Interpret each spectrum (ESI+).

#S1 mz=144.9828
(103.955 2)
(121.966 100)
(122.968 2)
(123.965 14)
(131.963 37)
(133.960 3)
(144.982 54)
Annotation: Ion formula probably C2H7ClO3P+. This scan alone may not settle the call. Some main peaks are unassigned, so the spectrum may be mixed. Eluted at 8.8 min.

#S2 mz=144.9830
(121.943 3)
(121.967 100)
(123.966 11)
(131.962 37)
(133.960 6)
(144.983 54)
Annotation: Ion formula probably C5H2N2NaS+. This scan alone may not settle the call. Some main peaks are unassigned, so the spectrum may be mixed. Eluted at 8.9 min.

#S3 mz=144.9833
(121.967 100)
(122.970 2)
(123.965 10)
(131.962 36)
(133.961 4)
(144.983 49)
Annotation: Ion formula probably C5H2N2NaS+. This scan alone may not settle the call. Some main peaks are unassigned, so the spectrum may be mixed. Eluted at 8.9 min.

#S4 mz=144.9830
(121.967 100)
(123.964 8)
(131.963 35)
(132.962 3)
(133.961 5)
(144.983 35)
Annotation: Ion formula probably C5H2N2NaS+. This scan alone may not settle the call. Some main peaks are unassigned, so the spectrum may be mixed. Eluted at 8.9 min.

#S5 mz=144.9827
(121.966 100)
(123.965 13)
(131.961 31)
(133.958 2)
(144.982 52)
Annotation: Ion formula probably C2H7ClO3P+. This scan alone may not settle the call. Some main peaks are unassigned, so the spectrum may be mixed. Eluted at 8.9 min.

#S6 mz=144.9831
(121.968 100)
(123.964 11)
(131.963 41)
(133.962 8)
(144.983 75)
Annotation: Ion formula probably C5H2N2NaS+. This scan alone may not settle the call. Some main peaks are unassigned, so the spectrum may be mixed. Eluted at 8.9 min.

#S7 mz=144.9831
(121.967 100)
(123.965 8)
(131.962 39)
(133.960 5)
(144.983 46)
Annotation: Ion formula probably C5H2N2NaS+. This scan alone may not settle the call. Some main peaks are unassigned, so the spectrum may be mixed. Eluted at 8.9 min.

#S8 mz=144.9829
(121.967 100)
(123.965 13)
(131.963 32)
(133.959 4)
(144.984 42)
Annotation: Ion formula probably C2H7ClO3P+. This scan alone may not settle the call. Some main peaks are unassigned, so the spectrum may be mixed. Eluted at 8.9 min.

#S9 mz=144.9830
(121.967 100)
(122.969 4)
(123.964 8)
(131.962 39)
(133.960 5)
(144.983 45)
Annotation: Ion formula probably C5H2N2NaS+. This scan alone may not settle the call. Some main peaks are unassigned, so the spectrum may be mixed. Eluted at 9.0 min.

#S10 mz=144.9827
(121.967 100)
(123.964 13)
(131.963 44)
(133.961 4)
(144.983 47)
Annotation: Ion formula probably C2H7ClO3P+. This scan alone may not settle the call. Some main peaks are unassigned, so the spectrum may be mixed. Eluted at 9.0 min.

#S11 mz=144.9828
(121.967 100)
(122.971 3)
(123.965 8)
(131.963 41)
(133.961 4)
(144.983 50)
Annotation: Ion formula probably C2H7ClO3P+. This scan alone may not settle the call. Some main peaks are unassigned, so the spectrum may be mixed. Eluted at 9.0 min.

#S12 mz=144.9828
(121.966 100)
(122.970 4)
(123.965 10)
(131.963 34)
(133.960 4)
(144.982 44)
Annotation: Ion formula probably C2H7ClO3P+. This scan alone may not settle the call. Some main peaks are unassigned, so the spectrum may be mixed. Eluted at 9.0 min.

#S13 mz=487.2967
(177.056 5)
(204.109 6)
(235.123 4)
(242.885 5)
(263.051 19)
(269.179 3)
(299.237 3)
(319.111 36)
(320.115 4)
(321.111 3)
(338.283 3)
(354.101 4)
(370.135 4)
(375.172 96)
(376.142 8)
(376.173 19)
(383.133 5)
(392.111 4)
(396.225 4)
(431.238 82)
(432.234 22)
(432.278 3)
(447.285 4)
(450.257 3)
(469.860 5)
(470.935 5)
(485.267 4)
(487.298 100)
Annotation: Ion formula probably C29H44O4P+. This scan alone may not settle the call. Eluted at 9.0 min.

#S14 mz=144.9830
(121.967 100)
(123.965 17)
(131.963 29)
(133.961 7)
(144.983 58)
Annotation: Ion formula probably C5H2N2NaS+. This scan alone may not settle the call. Some main peaks are unassigned, so the spectrum may be mixed. Eluted at 9.0 min.

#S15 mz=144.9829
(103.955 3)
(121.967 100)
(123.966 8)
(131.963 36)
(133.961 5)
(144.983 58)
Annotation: Ion formula probably C2H7ClO3P+. This scan alone may not settle the call. Some main peaks are unassigned, so the spectrum may be mixed. Eluted at 9.1 min.

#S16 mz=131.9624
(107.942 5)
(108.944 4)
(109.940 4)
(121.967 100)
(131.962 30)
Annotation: Reads as inorganic or metal-containing ion. This scan alone may not settle the call. Eluted at 9.1 min.

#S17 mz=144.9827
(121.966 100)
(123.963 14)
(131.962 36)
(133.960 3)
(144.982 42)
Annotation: Ion formula probably C2H7ClO3P+. This scan alone may not settle the call. Some main peaks are unassigned, so the spectrum may be mixed. Eluted at 9.1 min.

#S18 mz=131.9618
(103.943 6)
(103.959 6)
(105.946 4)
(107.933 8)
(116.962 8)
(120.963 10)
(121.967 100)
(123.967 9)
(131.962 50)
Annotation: Reads as inorganic or metal-containing ion. Eluted at 9.1 min.

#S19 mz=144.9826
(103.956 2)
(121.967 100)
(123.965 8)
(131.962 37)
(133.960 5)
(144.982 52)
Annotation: Ion formula probably C2H7ClO3P+. This scan alone may not settle the call. Some main peaks are unassigned, so the spectrum may be mixed. Eluted at 9.1 min.

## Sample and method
Species: Citrus sinensis
Acquired on: maXis 4G
Study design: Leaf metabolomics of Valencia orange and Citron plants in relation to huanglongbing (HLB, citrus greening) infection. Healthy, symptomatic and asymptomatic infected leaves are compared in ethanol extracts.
Strain: Valencia orange
Extract: ethanol
Material: leaf
Project: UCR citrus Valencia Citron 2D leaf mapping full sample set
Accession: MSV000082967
